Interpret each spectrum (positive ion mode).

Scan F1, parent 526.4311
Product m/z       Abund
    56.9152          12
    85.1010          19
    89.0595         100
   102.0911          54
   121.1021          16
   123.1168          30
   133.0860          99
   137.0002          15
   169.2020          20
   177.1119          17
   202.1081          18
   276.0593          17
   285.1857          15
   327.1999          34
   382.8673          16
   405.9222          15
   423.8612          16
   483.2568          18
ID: The ion is C27H60NO8+. This scan alone may not settle the call. Confidence 0.92. The spectrum may be mixed. It comes off at 174 s. Energy setting: 30.

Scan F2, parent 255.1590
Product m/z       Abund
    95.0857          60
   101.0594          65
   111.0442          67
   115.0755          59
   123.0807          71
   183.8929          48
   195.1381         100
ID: Precursor loses C2H4O2 to 195.1381. Fragment formulas: 195.1381 C12H19O2+, 123.0807 C8H11O+, 115.0755 C6H11O2+, 111.0442 C6H7O2+, 101.0594 C5H9O2+, 95.0857 C7H11+. Tentative composition C14H23O4+. Confidence 0.67. The spectrum may be mixed. It comes off at 174 s. Energy setting: 30.

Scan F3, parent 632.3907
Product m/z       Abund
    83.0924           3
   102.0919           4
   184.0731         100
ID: The ion is C32H59NO9P+. Class: Glycerophospholipids. This scan alone may not settle the call. Confidence 0.91. It comes off at 174 s. Energy setting: 30.

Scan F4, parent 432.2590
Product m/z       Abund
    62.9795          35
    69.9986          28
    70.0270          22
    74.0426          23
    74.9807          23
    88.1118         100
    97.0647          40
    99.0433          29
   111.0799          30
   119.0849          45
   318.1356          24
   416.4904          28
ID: Fragments with one fitting formula: 119.0849 C9H11+, 111.0799 C7H11O+, 97.0647 C6H9O+, 88.1118 C5H14N+. No formula scored well. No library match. The spectrum may be mixed. It comes off at 174 s. Energy setting: 30.

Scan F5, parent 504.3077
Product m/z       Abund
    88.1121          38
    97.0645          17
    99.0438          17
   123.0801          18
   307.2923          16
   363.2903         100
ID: Tentative composition C25H47NO7P+. This scan alone may not settle the call. The spectrum may be mixed. It comes off at 175 s. Energy setting: 30.

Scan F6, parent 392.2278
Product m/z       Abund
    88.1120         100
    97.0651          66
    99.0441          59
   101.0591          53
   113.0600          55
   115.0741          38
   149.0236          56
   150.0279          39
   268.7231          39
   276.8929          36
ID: Tentative composition C18H34NO8+. Confidence 0.68. It comes off at 175 s. Energy setting: 30.

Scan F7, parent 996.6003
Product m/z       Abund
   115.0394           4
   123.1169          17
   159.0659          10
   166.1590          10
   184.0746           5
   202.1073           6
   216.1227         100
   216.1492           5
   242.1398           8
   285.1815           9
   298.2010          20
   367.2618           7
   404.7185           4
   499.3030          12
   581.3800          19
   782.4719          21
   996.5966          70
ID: Fragments with one fitting formula: 166.1590 C11H20N+, 159.0659 C8H7N4+, 123.1169 C9H15+. No formula scored well. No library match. It comes off at 175 s. Energy setting: 30.

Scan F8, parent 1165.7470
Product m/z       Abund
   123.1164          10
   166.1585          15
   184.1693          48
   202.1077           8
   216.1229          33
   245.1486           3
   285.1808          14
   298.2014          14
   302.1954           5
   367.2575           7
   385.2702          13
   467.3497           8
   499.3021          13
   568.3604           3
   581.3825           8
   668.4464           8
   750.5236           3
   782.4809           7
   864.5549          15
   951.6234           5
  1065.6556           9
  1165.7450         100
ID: Fragments with one fitting formula: 166.1585 C11H20N+, 123.1164 C9H15+. No formula scored well. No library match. It comes off at 175 s. Energy setting: 30.

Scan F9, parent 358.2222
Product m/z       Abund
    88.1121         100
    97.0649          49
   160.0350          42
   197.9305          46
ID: Tentative composition C18H32NO6+. Another ion of the same compound would help confirm this. Confidence 0.88. The spectrum may be mixed. It comes off at 176 s. Energy setting: 30.

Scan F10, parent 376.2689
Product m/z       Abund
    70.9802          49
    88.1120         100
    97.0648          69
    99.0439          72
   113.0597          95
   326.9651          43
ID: Tentative composition C19H38NO6+. Confidence 0.68. The spectrum may be mixed. It comes off at 176 s. Energy setting: 30.

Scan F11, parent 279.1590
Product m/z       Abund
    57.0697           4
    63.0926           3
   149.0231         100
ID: [M+H]+ of C16H22O4; a weak lead is Dibutyl phthalate, CCCCOC(=O)c1ccccc1C(=O)OCCCC or something close to it. Class: Benzene and substituted derivatives. Confidence 0.54. The spectrum may be mixed. It comes off at 176 s. Energy setting: 30.
Possible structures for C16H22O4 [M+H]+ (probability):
32% Dibutyl phthalate, CCCCOC(=O)c1ccccc1C(=O)OCCCC
7% Diisobutyl phthalate, CC(C)COC(=O)c1ccccc1C(=O)OCC(C)C
6% Octyl hydrogen phthalate, CCCCCCCCOC(=O)c1ccccc1C(=O)O
55% something else

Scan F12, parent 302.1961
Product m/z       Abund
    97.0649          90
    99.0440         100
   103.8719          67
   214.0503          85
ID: Main product ions: 99.0440 C5H7O2+, 97.0649 C6H9O+. Tentative composition C15H28NO5+. Confidence 0.85. It comes off at 177 s. Energy setting: 30.

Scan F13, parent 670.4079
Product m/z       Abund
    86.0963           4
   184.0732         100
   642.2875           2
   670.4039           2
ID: Tentative composition C35H61NO9P+. This scan alone may not settle the call. Confidence 0.82. It comes off at 177 s. Energy setting: 30.

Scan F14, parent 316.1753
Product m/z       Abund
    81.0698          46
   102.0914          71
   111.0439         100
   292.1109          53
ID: The ion is C15H26NO6+. This scan alone may not settle the call. Confidence 0.92. The spectrum may be mixed. It comes off at 177 s. Energy setting: 30.

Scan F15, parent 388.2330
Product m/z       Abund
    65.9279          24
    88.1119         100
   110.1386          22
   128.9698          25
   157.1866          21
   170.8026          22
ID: Tentative composition C19H34NO7+. Another ion of the same compound would help confirm this. Some main peaks are unassigned, so the spectrum may be mixed. The spectrum may be mixed. It comes off at 177 s. Energy setting: 30.

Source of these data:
Sample origin: Caenorhabditis elegans
MS platform: Thermo Orbitrap ID-X Tribrid
Study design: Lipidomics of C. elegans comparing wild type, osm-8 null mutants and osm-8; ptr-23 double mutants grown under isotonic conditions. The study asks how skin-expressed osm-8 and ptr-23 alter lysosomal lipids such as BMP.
Material: whole worms (day 1 adults)
Time: day 1 adult
Method: positive mode lipidomics, C18
Medium: NGM plates with OP50, 51 mM NaCl
Genotype: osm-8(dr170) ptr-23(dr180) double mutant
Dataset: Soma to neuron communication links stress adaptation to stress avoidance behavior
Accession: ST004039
